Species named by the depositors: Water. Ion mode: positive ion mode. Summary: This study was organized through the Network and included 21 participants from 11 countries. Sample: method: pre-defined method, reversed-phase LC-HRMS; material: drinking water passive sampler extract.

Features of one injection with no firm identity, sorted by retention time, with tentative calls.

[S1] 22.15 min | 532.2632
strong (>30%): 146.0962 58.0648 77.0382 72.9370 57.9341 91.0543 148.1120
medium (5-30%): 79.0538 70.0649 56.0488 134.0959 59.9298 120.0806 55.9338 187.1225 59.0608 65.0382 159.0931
By mass alone: 148.1120 C10H14N+, 120.0806 C8H10N+, 91.0543 C7H7+, 79.0538 C6H7+, 77.0382 C6H5+, 70.0649 C4H8N+, 65.0382 C5H5+, 59.0608 C2H7N2+, 58.0648 C3H8N+. Possible markers: 91.0543 (benzyl or tropylium), 70.0649 (proline immonium). No confident formula. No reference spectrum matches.

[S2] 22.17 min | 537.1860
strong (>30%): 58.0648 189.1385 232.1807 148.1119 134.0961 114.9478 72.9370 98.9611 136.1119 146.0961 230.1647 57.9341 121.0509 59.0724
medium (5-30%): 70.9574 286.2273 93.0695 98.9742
By mass alone: 148.1119 C10H14N+, 136.1119 C9H14N+, 134.0961 C9H12N+, 93.0695 C7H9+, 58.0648 C3H8N+. No confident formula. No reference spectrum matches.

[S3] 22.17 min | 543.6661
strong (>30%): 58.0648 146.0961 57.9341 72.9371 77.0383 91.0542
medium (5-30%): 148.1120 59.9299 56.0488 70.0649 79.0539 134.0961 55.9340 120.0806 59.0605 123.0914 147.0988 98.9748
By mass alone: 148.1120 C10H14N+, 134.0961 C9H12N+, 123.0914 C7H11N2+, 120.0806 C8H10N+, 91.0542 C7H7+, 79.0539 C6H7+, 77.0383 C6H5+, 70.0649 C4H8N+, 59.0605 C2H7N2+, 58.0648 C3H8N+. Possible markers: 120.0806 (phenylalanine immonium), 91.0542 (benzyl or tropylium), 70.0649 (proline immonium). No confident formula. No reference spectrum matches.

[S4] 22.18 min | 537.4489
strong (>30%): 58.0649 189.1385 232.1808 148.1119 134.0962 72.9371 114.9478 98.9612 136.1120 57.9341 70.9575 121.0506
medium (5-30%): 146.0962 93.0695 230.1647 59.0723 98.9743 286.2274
By mass alone: 148.1119 C10H14N+, 136.1120 C9H14N+, 134.0962 C9H12N+, 93.0695 C7H9+, 58.0649 C3H8N+. No confident formula. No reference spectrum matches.

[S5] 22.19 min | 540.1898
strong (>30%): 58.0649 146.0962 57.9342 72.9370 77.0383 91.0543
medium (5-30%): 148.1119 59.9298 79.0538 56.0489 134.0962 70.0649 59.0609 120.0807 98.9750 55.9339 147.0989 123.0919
By mass alone: 148.1119 C10H14N+, 134.0962 C9H12N+, 123.0919 C7H11N2+, 120.0807 C8H10N+, 91.0543 C7H7+, 79.0538 C6H7+, 77.0383 C6H5+, 70.0649 C4H8N+, 58.0649 C3H8N+. Possible markers: 120.0807 (phenylalanine immonium), 91.0543 (benzyl or tropylium), 70.0649 (proline immonium). No confident formula. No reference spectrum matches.

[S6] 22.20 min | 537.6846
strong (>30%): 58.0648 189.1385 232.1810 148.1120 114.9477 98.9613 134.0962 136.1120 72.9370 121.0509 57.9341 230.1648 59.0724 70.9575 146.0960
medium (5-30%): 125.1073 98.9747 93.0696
By mass alone: 148.1120 C10H14N+, 136.1120 C9H14N+, 134.0962 C9H12N+, 125.1073 C7H13N2+, 93.0696 C7H9+, 58.0648 C3H8N+. No confident formula. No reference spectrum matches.

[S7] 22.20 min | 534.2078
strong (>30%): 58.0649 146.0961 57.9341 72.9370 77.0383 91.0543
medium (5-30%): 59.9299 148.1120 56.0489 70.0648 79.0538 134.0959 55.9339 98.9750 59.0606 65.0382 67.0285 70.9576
By mass alone: 148.1120 C10H14N+, 91.0543 C7H7+, 79.0538 C6H7+, 77.0383 C6H5+, 70.0648 C4H8N+, 65.0382 C5H5+, 59.0606 C2H7N2+, 58.0649 C3H8N+. Possible markers: 91.0543 (benzyl or tropylium), 70.0648 (proline immonium). No confident formula. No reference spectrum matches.

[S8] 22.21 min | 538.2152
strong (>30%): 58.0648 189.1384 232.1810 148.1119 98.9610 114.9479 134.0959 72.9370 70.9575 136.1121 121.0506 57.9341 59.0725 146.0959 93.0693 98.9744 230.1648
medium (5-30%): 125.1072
By mass alone: 148.1119 C10H14N+, 136.1121 C9H14N+, 125.1072 C7H13N2+, 58.0648 C3H8N+. No confident formula. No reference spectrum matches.
